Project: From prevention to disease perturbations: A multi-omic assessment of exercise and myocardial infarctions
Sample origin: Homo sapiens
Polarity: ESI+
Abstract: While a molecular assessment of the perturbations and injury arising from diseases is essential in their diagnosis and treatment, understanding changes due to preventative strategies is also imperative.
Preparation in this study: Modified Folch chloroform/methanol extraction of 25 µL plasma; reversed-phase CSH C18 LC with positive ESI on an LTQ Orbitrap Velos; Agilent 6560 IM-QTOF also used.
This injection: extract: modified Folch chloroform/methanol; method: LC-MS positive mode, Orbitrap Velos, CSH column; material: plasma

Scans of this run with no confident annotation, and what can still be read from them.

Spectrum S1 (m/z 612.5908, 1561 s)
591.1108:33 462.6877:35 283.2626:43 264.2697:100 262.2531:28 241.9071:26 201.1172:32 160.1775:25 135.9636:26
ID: Best ion formula, uncertain: C38H78NO4+.

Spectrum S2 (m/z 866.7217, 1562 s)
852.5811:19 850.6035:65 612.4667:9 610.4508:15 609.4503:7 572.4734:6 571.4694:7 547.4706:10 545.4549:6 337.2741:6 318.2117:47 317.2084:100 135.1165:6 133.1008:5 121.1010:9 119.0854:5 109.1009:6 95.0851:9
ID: Best ion formula, uncertain: C55H96NO6+. A better scan would help confirm this.

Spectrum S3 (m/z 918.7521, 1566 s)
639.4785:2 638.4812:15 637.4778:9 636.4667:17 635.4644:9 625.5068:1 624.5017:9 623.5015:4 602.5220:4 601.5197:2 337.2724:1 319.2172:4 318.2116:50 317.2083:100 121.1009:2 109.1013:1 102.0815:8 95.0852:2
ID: Best ion formula, uncertain: C59H100NO6+.

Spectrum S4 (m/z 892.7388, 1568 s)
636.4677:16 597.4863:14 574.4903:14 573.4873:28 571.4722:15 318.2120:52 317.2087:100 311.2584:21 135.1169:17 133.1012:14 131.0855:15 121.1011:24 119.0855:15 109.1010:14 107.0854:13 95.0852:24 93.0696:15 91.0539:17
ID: Ion formula C57H98NO6+; adduct and structure open. Likely class: Glycerolipids.
Peak formulas, by exact mass: 597.4863 = C39H65O4+; 573.4873 = C37H65O4+; 571.4722 = C37H63O4+; 311.2584 = C19H35O3+; 135.1169 = C10H15+; 133.1012 = C10H13+; 131.0855 = C10H11+; 121.1011 = C9H13+; 119.0855 = C9H11+; 109.1010 = C8H13+; 107.0854 = C8H11+; 95.0852 = C7H11+; 93.0696 = C7H9+; 91.0539 = C7H7+

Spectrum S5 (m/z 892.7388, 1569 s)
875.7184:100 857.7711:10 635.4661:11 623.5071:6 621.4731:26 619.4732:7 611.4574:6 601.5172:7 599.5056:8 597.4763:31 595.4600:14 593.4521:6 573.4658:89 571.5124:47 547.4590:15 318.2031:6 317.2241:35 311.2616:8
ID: Best ion formula, uncertain: C57H98NO6+. Likely class: Glycerolipids.
Peak formulas, by exact mass: 635.4661 = C41H63O5+; 621.4731 = C40H63NO4+•; 619.4732 = C41H63O4+; 601.5172 = C39H69O4+; 597.4763 = C38H63NO4+•; 595.4600 = C38H61NO4+•; 573.4658 = C40H61O2+; 571.5124 = C41H65N+•; 547.4590 = C34H61NO4+•

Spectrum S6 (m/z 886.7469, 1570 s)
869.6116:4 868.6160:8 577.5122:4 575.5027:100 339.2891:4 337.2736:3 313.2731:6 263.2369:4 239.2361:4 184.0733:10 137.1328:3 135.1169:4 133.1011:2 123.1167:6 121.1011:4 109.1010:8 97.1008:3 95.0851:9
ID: Likely formula C55H96O7 ([M+NH4]+, ion C55H100NO7+). Likely class: Glycerolipids.
Peak formulas, by exact mass: 575.5027 = C37H67O4+; 339.2891 = C21H39O3+; 313.2731 = C19H37O3+; 239.2361 = C16H31O+; 184.0733 = C9H12O4+•; 135.1169 = C10H15+; 123.1167 = C9H15+; 121.1011 = C9H13+; 109.1010 = C8H13+; 95.0851 = C7H11+

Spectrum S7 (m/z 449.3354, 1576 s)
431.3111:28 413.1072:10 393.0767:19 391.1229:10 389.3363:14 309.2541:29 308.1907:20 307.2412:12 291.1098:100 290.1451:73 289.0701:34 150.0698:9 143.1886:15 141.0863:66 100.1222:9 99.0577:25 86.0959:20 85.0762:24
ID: By mass alone: 86.0959 C5H12N+, 85.0762 C4H9N2+. Often a marker: 86.0959 (leucine or isoleucine immonium); isomers are possible. No confident formula. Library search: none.

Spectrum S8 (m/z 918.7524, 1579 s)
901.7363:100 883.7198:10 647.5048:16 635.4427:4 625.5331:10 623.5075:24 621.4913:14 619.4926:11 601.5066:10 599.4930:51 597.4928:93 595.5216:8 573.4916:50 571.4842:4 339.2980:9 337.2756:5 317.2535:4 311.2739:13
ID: Ion formula C59H100NO6+; adduct and structure open. Likely class: Glycerolipids.
Peak formulas, by exact mass: 883.7198 = C59H95O5+ loss of H2O + NH3; 647.5048 = C43H67O4+; 625.5331 = C45H69O+; 619.4926 = C38H67O6+; 601.5066 = C38H67NO4+•; 599.4930 = C38H65NO4+•; 597.4928 = C42H63NO+•; 595.5216 = C44H67+; 573.4916 = C40H63NO+•; 571.4842 = C41H63O+; 311.2739 = C23H35+

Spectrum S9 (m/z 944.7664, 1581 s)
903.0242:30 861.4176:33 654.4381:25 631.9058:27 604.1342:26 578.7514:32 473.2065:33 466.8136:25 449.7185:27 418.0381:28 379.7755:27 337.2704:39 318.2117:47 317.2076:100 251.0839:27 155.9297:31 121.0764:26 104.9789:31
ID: Best ion formula, uncertain: C61H102NO6+.

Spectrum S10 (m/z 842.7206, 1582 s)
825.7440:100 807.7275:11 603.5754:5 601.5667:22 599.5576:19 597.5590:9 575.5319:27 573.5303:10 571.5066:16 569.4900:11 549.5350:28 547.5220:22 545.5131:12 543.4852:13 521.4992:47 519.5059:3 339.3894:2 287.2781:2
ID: Best ion formula, uncertain: C53H96NO6+.

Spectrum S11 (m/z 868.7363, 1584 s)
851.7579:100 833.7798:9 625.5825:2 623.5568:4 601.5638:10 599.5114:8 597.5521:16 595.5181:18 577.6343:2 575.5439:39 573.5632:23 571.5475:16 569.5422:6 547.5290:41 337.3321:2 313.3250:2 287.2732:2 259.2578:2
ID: Best ion formula, uncertain: C55H98NO6+.

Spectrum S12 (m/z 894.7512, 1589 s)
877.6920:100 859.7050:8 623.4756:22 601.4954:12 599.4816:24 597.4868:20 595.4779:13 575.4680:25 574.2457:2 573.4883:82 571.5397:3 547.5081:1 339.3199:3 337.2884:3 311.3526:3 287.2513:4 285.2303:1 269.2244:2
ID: Best ion formula, uncertain: C57H100NO6+. Much of the strong signal is not assigned to this ion.

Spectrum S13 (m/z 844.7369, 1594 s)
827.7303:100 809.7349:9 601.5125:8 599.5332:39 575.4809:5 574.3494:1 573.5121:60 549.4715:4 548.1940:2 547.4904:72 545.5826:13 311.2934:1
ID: Best ion formula, uncertain: C53H98NO6+.

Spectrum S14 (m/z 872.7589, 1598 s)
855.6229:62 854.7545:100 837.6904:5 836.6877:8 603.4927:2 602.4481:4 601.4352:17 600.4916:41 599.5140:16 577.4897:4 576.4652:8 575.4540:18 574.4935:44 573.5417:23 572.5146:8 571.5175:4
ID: Best ion formula, uncertain: C55H100NO6+. What was isolated is the M+2 isotope of that ion.

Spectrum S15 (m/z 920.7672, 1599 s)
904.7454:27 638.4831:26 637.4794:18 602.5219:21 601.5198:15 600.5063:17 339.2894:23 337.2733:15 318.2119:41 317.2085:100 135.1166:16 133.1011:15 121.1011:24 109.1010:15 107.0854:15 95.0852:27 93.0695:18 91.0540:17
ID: Ion formula C59H102NO6+; adduct and structure open. Likely class: Glycerolipids.
Peak formulas, by exact mass: 637.4794 = C41H65O5+; 601.5198 = C39H69O4+; 339.2894 = C21H39O3+; 337.2733 = C21H37O3+; 135.1166 = C10H15+; 133.1011 = C10H13+; 121.1011 = C9H13+; 109.1010 = C8H13+; 107.0854 = C8H11+; 95.0852 = C7H11+; 93.0695 = C7H9+; 91.0540 = C7H7+

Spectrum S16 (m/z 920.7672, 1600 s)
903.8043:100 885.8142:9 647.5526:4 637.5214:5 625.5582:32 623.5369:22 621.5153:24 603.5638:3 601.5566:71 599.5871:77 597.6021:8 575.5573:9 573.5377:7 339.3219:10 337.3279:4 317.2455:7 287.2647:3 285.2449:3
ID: Best ion formula, uncertain: C59H102NO6+. Likely class: Glycerolipids.
Peak formulas, by exact mass: 637.5214 = C42H69O4+; 623.5369 = C42H71O3+; 601.5566 = C40H73O3+; 575.5573 = C42H71+; 573.5377 = C42H69+

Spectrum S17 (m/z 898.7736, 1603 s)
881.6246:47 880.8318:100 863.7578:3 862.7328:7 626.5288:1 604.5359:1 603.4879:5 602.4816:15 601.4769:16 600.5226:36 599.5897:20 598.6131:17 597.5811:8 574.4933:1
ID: Best ion formula, uncertain: C57H102NO6+. What was isolated is the M+2 isotope of that ion.

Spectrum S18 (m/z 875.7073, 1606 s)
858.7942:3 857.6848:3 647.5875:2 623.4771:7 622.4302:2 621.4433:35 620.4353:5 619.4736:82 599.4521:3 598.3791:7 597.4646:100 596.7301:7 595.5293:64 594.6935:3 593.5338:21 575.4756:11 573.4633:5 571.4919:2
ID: Ion formula C55H96NaO6+; adduct and structure open. A better scan would help confirm this.

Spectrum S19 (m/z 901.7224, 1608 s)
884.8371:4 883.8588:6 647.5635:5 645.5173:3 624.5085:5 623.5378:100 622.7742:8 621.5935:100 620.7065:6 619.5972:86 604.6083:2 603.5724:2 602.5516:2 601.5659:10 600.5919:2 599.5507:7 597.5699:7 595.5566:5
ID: Best ion formula, uncertain: C57H98NaO6+.
Peak formulas, by exact mass: 647.5635 = C41H75O5+; 619.5972 = C39H80NaO3+

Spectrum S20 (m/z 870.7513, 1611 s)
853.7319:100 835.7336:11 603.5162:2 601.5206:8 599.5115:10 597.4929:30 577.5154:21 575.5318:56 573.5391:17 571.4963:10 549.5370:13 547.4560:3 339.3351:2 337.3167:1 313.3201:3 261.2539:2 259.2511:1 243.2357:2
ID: Ion formula C55H100NO6+; adduct and structure open.

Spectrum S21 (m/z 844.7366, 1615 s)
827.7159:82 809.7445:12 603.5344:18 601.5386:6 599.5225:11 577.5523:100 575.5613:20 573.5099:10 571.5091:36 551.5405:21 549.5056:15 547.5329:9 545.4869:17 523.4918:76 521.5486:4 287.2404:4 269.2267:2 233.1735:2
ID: Likely formula C53H94O6 ([M+NH4]+, ion C53H98NO6+). Likely class: Glycerolipids. A better scan would help confirm this.
Peak formulas, by exact mass: 827.7159 = C53H95O6+ loss of NH3; 603.5344 = C39H71O4+; 601.5386 = C36H73O6+; 599.5225 = C36H71O6+; 577.5523 = C38H73O3+; 573.5099 = C34H69O6+; 571.5091 = C38H67O3+; 551.5405 = C36H71O3+

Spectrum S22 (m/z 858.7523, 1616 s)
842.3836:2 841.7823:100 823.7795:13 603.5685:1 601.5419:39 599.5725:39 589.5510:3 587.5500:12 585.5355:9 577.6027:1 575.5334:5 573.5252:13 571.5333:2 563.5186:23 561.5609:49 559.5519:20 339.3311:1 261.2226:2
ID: Ion formula C54H100NO6+; adduct and structure open. A better scan would help confirm this.

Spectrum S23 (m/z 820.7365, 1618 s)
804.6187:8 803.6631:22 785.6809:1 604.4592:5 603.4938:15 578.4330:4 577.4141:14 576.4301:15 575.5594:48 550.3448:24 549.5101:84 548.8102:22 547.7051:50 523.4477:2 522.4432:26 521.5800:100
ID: Ion formula C51H98NO6+; adduct and structure open. A better scan would help confirm this. Much of the strong signal is not assigned to this ion.

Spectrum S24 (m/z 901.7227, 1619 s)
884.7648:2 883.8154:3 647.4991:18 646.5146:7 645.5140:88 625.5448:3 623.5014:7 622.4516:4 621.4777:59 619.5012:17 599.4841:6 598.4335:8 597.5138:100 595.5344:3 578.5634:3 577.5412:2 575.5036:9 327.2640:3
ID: Ion formula C57H98NaO6+; adduct and structure open. A better scan would help confirm this.

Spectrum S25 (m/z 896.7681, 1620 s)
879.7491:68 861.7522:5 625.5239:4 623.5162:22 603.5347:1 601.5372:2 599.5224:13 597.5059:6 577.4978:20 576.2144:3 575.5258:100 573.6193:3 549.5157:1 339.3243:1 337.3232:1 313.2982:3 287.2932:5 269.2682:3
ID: Best ion formula, uncertain: C57H102NO6+.
Peak formulas, by exact mass: 599.5224 = C36H71O6+; 597.5059 = C36H69O6+; 577.4978 = C40H65O2+; 575.5258 = C34H71O6+; 287.2932 = C18H39O2+
